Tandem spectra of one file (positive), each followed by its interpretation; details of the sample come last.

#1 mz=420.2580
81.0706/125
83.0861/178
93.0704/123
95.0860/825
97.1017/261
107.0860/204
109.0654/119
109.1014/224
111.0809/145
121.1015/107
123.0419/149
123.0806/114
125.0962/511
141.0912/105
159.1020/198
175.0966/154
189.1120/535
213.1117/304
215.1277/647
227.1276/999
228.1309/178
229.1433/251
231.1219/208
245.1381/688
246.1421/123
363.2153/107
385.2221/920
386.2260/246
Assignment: Tentative composition C20H38NO8+. Observed at 4.0 min.
Fragment ions: 81.0706 C6H9+; 83.0861 C6H11+; 93.0704 C7H9+; 95.0860 C7H11+; 97.1017 C7H13+; 107.0860 C8H11+; 109.0654 C7H9O+; 109.1014 C8H13+; 111.0809 C7H11O+; 121.1015 C9H13+; 123.0806 C8H11O+; 125.0962 C8H13O+; 141.0912 C8H13O2+; 159.1020 C8H15O3+; 175.0966 C8H15O4+; 189.1120 C9H17O4+; 213.1117 C11H17O4+; 215.1277 C11H19O4+; 227.1276 C12H19O4+; 229.1433 C12H21O4+; 245.1381 C12H21O5+; 385.2221 C20H33O7+

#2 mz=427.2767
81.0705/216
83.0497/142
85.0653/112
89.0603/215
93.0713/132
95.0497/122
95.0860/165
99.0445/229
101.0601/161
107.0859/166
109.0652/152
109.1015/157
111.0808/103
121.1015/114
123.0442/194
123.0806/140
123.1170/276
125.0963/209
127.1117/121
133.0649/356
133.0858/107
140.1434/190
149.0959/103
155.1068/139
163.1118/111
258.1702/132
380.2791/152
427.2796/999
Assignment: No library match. No confident formula. Fragments with one fitting formula: 163.1118 C11H15O+, 155.1068 C9H15O2+, 140.1434 C9H18N+, 133.0858 C6H13O3+, 127.1117 C8H15O+, 125.0963 C8H13O+, 123.1170 C9H15+, 123.0806 C8H11O+, 123.0442 C7H7O2+, 121.1015 C9H13+, 111.0808 C7H11O+, 109.1015 C8H13+, 109.0652 C7H9O+, 107.0859 C8H11+, 101.0601 C5H9O2+, 99.0445 C5H7O2+, 95.0860 C7H11+, 95.0497 C6H7O+, 89.0603 C4H9O2+, 85.0653 C5H9O+, 83.0497 C5H7O+, 81.0705 C6H9+. Possible markers: 133.0858 (polyethylene glycol unit), 89.0603 (polyethylene glycol unit). Observed at 4.1 min.

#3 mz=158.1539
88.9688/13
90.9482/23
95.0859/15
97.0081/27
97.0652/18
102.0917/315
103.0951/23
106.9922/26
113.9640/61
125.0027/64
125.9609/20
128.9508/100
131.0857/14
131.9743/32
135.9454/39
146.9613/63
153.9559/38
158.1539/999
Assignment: Tentative composition C9H20NO+. Observed at 4.1 min.

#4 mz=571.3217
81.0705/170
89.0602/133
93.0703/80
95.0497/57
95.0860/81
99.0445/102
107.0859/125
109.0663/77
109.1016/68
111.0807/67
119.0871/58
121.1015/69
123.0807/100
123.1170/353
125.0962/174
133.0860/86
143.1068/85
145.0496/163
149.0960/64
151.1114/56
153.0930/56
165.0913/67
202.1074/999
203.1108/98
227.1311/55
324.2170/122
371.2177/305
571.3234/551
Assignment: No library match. Ranked ion formulas (unconfirmed): C28H47N2O10+ (92% of fragment height). Fragments with one fitting formula: 149.0960 C10H13O+, 143.1068 C8H15O2+, 133.0860 C6H13O3+, 125.0962 C8H13O+, 123.1170 C9H15+, 123.0807 C8H11O+, 121.1015 C9H13+, 111.0807 C7H11O+, 109.1016 C8H13+, 107.0859 C8H11+, 99.0445 C5H7O2+, 95.0860 C7H11+, 95.0497 C6H7O+, 93.0703 C7H9+, 89.0602 C4H9O2+, 81.0705 C6H9+. Observed at 4.1 min.

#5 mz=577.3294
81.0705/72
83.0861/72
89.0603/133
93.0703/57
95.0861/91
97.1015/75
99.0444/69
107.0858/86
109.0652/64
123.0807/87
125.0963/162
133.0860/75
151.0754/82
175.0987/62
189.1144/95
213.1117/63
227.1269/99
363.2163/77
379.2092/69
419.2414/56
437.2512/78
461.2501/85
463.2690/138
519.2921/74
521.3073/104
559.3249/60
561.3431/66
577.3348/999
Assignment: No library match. No confident formula. Fragments with one fitting formula: 133.0860 C6H13O3+, 125.0963 C8H13O+, 123.0807 C8H11O+, 109.0652 C7H9O+, 107.0858 C8H11+, 99.0444 C5H7O2+, 97.1015 C7H13+, 95.0861 C7H11+, 93.0703 C7H9+, 89.0603 C4H9O2+, 83.0861 C6H11+, 81.0705 C6H9+. Possible markers: 133.0860 (polyethylene glycol unit), 89.0603 (polyethylene glycol unit). Observed at 4.1 min.

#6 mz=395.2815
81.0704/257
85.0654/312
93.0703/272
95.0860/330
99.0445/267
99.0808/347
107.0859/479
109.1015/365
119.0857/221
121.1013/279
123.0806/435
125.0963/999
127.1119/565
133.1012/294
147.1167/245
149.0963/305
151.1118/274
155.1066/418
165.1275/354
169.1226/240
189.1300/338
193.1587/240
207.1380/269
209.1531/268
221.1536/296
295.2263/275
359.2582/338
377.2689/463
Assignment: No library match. No confident formula. Fragments with one fitting formula: 169.1226 C10H17O2+, 165.1275 C11H17O+, 155.1066 C9H15O2+, 151.1118 C10H15O+, 149.0963 C10H13O+, 147.1167 C11H15+, 133.1012 C10H13+, 127.1119 C8H15O+, 125.0963 C8H13O+, 123.0806 C8H11O+, 121.1013 C9H13+, 119.0857 C9H11+, 109.1015 C8H13+, 107.0859 C8H11+, 99.0808 C6H11O+, 99.0445 C5H7O2+, 95.0860 C7H11+, 93.0703 C7H9+, 85.0654 C5H9O+, 81.0704 C6H9+. Observed at 4.1 min.

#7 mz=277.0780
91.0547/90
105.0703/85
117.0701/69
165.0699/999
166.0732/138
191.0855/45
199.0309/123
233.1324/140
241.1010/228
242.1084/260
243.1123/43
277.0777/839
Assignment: [M+H-H2O]+ of C19H15ClO; best candidate, uncertain: (2-Chlorophenyl)diphenylmethanol, OC(c1ccccc1)(c1ccccc1)c1ccccc1Cl. Likely class: Triphenyl compounds. Observed at 4.1 min.
Fragment ions: 91.0547 C7H7+; 105.0703 C8H9+; 117.0701 C9H9+; 165.0699 C13H9+; 191.0855 C15H11+; 199.0309 C13H8Cl+; 241.1010 C19H13+; 242.1084 C19H14+•; 277.0777 C19H14Cl+ precursor
Chance of each structure for C19H15ClO [M+H-H2O]+: (2-Chlorophenyl)diphenylmethanol, OC(c1ccccc1)(c1ccccc1)c1ccccc1Cl (0.69); (4-chlorophenyl)-diphenylmethanol, OC(c1ccccc1)(c1ccccc1)c1ccc(Cl)cc1 (0.03); other (0.28)

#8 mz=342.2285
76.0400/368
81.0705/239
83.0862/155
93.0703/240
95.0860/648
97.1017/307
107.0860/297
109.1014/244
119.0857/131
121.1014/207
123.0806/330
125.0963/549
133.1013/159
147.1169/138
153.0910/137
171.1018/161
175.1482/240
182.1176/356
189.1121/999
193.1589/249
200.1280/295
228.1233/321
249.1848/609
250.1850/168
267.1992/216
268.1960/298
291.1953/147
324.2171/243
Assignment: Tentatively the lipid FA 16:2;O2 amide of glycine (C18H31NO5, [M+H]+). Observed at 4.1 min.
Fragment ions: 76.0400 C2H6NO2+; 81.0705 C6H9+; 83.0862 C6H11+; 93.0703 C7H9+; 95.0860 C7H11+; 97.1017 C7H13+; 107.0860 C8H11+; 109.1014 C8H13+; 119.0857 C9H11+; 121.1014 C9H13+; 123.0806 C8H11O+; 125.0963 C8H13O+; 133.1013 C10H13+; 147.1169 C11H15+; 153.0910 C9H13O2+; 171.1018 C9H15O3+; 175.1482 C13H19+; 182.1176 C10H16NO2+; 189.1121 C9H17O4+; 193.1589 C13H21O+; 200.1280 C10H18NO3+; 228.1233 C11H18NO4+; 249.1848 C16H25O2+; 324.2171 C18H30NO4+

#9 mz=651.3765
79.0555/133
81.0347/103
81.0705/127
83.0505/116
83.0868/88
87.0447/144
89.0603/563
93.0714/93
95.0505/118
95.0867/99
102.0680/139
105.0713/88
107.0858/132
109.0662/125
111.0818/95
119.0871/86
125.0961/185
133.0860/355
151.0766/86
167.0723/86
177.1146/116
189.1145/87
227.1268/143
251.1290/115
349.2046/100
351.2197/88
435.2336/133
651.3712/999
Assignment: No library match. No confident formula. Fragments with one fitting formula: 133.0860 C6H13O3+, 125.0961 C8H13O+, 107.0858 C8H11+, 89.0603 C4H9O2+, 87.0447 C4H7O2+, 81.0705 C6H9+. Possible markers: 133.0860 (polyethylene glycol unit), 89.0603 (polyethylene glycol unit). Observed at 4.1 min.

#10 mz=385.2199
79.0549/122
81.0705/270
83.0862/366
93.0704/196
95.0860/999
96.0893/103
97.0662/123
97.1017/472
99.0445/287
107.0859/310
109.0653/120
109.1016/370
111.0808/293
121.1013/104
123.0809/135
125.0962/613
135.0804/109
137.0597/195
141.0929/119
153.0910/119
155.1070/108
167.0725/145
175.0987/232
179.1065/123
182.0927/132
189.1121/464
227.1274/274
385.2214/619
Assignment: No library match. Ranked ion formulas (unconfirmed): C18H34NaO7+ (85% of fragment height). Fragments with one fitting formula: 155.1070 C9H15O2+, 135.0804 C9H11O+, 125.0962 C8H13O+, 123.0809 C8H11O+, 121.1013 C9H13+, 111.0808 C7H11O+, 109.1016 C8H13+, 109.0653 C7H9O+, 107.0859 C8H11+, 99.0445 C5H7O2+, 97.1017 C7H13+, 95.0860 C7H11+, 93.0704 C7H9+, 83.0862 C6H11+, 81.0705 C6H9+, 79.0549 C6H7+. Observed at 4.1 min.

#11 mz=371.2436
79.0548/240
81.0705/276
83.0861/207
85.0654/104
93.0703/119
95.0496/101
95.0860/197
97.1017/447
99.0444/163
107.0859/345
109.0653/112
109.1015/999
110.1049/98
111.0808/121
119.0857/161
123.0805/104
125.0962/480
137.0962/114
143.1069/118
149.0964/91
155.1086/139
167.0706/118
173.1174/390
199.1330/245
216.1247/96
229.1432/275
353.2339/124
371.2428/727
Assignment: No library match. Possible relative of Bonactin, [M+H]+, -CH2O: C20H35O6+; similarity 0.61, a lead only. Ranked ion formulas (unconfirmed): C20H35O6+ (96% of fragment height). Top candidate: [M+H]+ of C20H34O6. Under C20H35O6+: fragments: 353.2339 C20H33O5+, 229.1432 C12H21O4+, 199.1330 C11H19O3+, 173.1174 C9H17O3+, 167.0706 C9H11O3+, 149.0964 C10H13O+, 143.1069 C8H15O2+, 137.0962 C9H13O+, 125.0962 C8H13O+, 123.0805 C8H11O+, 119.0857 C9H11+, 111.0808 C7H11O+, 109.1015 C8H13+, 109.0653 C7H9O+, 107.0859 C8H11+, 99.0444 C5H7O2+, 97.1017 C7H13+, 95.0860 C7H11+, 95.0496 C6H7O+, 93.0703 C7H9+, 85.0654 C5H9O+, 83.0861 C6H11+, 81.0705 C6H9+, 79.0548 C6H7+. Neutral losses: H2O to 353.2339. Observed at 4.1 min.

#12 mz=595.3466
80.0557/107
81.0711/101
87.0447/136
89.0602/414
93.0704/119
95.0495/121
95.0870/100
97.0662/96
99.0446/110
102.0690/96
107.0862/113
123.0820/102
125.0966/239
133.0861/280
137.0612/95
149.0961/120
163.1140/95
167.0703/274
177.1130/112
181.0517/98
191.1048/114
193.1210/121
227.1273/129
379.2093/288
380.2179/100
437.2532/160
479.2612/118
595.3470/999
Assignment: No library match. No confident formula. Fragments with one fitting formula: 149.0961 C10H13O+, 133.0861 C6H13O3+, 125.0966 C8H13O+, 107.0862 C8H11+, 99.0446 C5H7O2+, 95.0495 C6H7O+, 93.0704 C7H9+, 89.0602 C4H9O2+, 87.0447 C4H7O2+. Possible markers: 133.0861 (polyethylene glycol unit), 89.0602 (polyethylene glycol unit). Observed at 4.1 min.

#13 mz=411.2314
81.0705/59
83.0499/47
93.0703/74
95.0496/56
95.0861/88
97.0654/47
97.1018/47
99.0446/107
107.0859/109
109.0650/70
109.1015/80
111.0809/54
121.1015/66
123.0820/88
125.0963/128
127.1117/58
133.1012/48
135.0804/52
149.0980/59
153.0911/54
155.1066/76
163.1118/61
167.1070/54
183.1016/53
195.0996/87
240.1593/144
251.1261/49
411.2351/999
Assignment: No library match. No confident formula. Fragments with one fitting formula: 163.1118 C11H15O+, 155.1066 C9H15O2+, 135.0804 C9H11O+, 133.1012 C10H13+, 127.1117 C8H15O+, 125.0963 C8H13O+, 121.1015 C9H13+, 111.0809 C7H11O+, 109.1015 C8H13+, 109.0650 C7H9O+, 107.0859 C8H11+, 99.0446 C5H7O2+, 97.1018 C7H13+, 97.0654 C6H9O+, 95.0861 C7H11+, 95.0496 C6H7O+, 93.0703 C7H9+, 81.0705 C6H9+. Observed at 4.1 min.

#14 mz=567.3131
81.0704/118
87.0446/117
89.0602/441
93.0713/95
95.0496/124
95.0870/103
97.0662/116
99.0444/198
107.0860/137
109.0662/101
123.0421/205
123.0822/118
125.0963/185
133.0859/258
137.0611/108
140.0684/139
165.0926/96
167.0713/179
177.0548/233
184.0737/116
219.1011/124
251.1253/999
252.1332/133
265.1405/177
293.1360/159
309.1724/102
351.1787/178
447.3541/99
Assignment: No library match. No confident formula. Fragments with one fitting formula: 133.0859 C6H13O3+, 125.0963 C8H13O+, 107.0860 C8H11+, 99.0444 C5H7O2+, 95.0496 C6H7O+, 89.0602 C4H9O2+, 87.0446 C4H7O2+, 81.0704 C6H9+. Possible markers: 133.0859 (polyethylene glycol unit), 89.0602 (polyethylene glycol unit). Observed at 4.1 min.

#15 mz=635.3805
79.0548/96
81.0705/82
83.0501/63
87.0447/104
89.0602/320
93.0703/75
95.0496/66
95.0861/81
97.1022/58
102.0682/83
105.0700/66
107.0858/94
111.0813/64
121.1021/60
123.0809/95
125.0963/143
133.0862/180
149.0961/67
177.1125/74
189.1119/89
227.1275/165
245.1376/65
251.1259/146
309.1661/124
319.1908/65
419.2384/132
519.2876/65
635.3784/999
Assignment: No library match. No confident formula. Fragments with one fitting formula: 149.0961 C10H13O+, 133.0862 C6H13O3+, 125.0963 C8H13O+, 123.0809 C8H11O+, 107.0858 C8H11+, 105.0700 C8H9+, 95.0861 C7H11+, 95.0496 C6H7O+, 93.0703 C7H9+, 89.0602 C4H9O2+, 87.0447 C4H7O2+, 81.0705 C6H9+, 79.0548 C6H7+. Possible markers: 133.0862 (polyethylene glycol unit), 89.0602 (polyethylene glycol unit). Observed at 4.2 min.

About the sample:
Species: Homo sapiens
Instrument: Q Exactive
Preparation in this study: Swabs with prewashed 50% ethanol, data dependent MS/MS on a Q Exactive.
Sample: extract: 50% ethanol swab; material: skin or object surface swab
Data set: MS Group 4 Person 4.1 through 4.4
MassIVE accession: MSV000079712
